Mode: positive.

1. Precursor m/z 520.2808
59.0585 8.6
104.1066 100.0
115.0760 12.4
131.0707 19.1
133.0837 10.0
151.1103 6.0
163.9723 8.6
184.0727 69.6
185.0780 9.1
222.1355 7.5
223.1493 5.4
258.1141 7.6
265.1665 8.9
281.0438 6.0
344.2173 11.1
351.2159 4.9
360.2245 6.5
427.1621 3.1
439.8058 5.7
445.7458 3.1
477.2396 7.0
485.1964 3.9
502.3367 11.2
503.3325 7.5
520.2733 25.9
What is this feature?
Formula candidates: C30H38N3O5+ (score 0.09, explains 76%). Small ions: 131.0707 C6H11O3+, 115.0760 C6H11O2+, 104.1066 C5H14NO+. RT = 390 s

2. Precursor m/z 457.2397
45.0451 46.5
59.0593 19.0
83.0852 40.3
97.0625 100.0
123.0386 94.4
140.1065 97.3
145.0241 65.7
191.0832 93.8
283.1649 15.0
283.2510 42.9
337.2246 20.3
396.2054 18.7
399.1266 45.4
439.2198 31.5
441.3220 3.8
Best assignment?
Small ions: 83.0852 C6H11+, 59.0593 C2H7N2+. RT = 386 s

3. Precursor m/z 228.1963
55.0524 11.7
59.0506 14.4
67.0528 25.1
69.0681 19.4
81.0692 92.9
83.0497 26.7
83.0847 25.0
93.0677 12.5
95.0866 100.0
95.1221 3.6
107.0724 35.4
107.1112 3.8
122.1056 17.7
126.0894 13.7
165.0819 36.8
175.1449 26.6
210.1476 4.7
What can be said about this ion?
Likely formula C13H25NO2 ([M+H]+, ion C13H26NO2+). RT = 383 s.
Peak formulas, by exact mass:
- 81.0692 = C6H9+
- 83.0497 = C5H7O+
- 83.0847 = C6H11+
- 95.0866 = C7H11+
- 107.0724 = C7H9N+•

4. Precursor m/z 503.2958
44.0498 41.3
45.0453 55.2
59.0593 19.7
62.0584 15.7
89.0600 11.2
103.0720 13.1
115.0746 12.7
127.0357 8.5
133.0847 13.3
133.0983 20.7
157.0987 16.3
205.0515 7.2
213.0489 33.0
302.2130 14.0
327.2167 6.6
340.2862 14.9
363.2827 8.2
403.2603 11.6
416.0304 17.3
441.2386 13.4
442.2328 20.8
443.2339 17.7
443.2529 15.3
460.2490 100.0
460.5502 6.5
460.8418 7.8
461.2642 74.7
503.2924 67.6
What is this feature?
Small ions: 89.0600 C4H9O2+, 59.0593 C2H7N2+, 44.0498 C2H6N+. RT = 391 s

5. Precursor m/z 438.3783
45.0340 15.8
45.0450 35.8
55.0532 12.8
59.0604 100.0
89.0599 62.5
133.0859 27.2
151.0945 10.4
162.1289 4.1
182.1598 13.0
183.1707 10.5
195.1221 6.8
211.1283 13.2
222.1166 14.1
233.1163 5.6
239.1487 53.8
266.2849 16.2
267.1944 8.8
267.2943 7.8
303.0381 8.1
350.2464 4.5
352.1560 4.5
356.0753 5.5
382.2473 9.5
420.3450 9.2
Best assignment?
Best ion formula, uncertain: C23H52NO6+. This spectrum alone may not be enough to confirm it. Some main peaks are unassigned, so the spectrum may be mixed. RT = 387 s

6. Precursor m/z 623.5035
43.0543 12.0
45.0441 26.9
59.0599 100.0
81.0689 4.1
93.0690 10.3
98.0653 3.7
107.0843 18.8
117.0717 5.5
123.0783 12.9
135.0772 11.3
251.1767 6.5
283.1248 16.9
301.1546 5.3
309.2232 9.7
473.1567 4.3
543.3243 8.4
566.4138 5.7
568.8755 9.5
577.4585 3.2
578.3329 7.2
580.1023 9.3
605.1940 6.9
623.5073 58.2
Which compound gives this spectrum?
Small ions: 59.0599 C2H7N2+, 43.0543 C3H7+. RT = 413 s

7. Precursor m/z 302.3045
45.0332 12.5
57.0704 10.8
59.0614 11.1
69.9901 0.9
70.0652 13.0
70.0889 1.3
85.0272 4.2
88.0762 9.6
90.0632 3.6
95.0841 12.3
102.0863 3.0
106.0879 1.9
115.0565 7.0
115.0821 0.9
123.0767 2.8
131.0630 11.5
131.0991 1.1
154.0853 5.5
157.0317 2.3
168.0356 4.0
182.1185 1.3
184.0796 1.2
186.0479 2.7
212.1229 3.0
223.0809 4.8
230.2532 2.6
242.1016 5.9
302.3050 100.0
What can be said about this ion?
Best ion formula, uncertain: C18H40NO2+. RT = 381 s

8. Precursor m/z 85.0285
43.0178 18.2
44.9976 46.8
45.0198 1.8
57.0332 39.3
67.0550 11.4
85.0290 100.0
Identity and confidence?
Best ion formula, uncertain: C4H5O2+. May be an in-source fragment. RT = 411 s.
Peak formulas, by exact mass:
- 43.0178 = C2H3O+ (loss of C2H2O)
- 44.9976 = CHO2+ (loss of C3H4)
- 57.0332 = C3H5O+ (loss of CO)
- 85.0290 = C4H5O2+ precursor

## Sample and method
Sample origin: Homo sapiens
Mass spectrometer: 6545 Q-TOF LC/MS
Study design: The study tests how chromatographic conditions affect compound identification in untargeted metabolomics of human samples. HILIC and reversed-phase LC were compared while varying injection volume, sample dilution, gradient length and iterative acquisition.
Dose: 2 uL injection
Data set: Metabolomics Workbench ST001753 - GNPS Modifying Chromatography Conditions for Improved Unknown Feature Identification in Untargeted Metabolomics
Tags: GNPS
MassIVE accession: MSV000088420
